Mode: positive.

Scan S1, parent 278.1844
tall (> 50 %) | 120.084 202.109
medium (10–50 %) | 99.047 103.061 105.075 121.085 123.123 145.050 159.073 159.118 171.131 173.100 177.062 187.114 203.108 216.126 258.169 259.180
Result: Formula: undetermined. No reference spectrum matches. It comes off at 3.0 min.

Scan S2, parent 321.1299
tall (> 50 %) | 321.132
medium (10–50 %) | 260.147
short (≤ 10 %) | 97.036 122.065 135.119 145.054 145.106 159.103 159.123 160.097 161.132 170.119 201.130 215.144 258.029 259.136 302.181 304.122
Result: Tentative composition C15H22NaO6+. Another ion of the same compound would help confirm this. It comes off at 3.1 min.

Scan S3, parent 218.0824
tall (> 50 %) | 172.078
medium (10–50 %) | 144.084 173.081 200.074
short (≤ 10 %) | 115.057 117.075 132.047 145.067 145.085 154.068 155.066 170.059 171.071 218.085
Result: Precursor loses H2O to 200.074, CH2O2 to 172.078, C2H2O3 to 144.084. Formula: undetermined. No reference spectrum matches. It comes off at 3.2 min.

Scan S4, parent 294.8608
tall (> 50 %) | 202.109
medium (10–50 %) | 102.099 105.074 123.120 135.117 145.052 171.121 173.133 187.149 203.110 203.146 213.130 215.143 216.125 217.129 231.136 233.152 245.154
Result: Formula: undetermined. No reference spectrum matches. It comes off at 3.7 min.

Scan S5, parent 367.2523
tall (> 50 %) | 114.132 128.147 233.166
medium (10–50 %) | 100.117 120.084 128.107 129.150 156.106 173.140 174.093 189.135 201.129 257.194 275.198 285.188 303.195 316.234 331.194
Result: Small ions: 173.140 C7H17N4O+. Formula: undetermined. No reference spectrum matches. It comes off at 3.9 min.

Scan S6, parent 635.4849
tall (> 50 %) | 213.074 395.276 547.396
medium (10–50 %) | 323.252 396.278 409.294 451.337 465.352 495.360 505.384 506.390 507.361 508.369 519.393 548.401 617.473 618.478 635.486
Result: Formula: undetermined. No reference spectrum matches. It comes off at 8.9 min.

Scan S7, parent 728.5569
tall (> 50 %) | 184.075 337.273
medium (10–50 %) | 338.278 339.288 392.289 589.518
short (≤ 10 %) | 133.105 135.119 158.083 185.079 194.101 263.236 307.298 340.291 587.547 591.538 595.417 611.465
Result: Ion formula C41H79NO7P+; adduct and structure open. This scan alone may not settle the call. It comes off at 9.0 min.

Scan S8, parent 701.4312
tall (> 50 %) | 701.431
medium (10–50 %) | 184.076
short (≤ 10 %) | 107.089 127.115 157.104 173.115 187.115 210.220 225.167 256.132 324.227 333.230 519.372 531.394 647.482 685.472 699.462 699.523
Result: Formula: undetermined. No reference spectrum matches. It comes off at 9.2 min.

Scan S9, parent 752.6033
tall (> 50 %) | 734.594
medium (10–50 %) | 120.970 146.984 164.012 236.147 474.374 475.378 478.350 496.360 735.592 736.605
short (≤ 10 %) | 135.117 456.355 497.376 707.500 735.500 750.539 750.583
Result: Tentative composition C44H82NO8+. It comes off at 9.8 min.

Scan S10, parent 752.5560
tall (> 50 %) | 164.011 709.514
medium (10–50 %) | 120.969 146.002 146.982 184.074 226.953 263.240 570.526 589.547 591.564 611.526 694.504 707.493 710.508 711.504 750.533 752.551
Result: Tentative composition C41H80NNaO7P+. Class: Glycerophospholipids. It comes off at 12.3 min.

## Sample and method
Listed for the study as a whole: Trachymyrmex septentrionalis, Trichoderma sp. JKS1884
Acquired on: maXis
Extract: dichloromethane:methanol 2:1
Treatment: Trichoderma sp. JKS1884
Time: day 4
Material: fungus garden
Study: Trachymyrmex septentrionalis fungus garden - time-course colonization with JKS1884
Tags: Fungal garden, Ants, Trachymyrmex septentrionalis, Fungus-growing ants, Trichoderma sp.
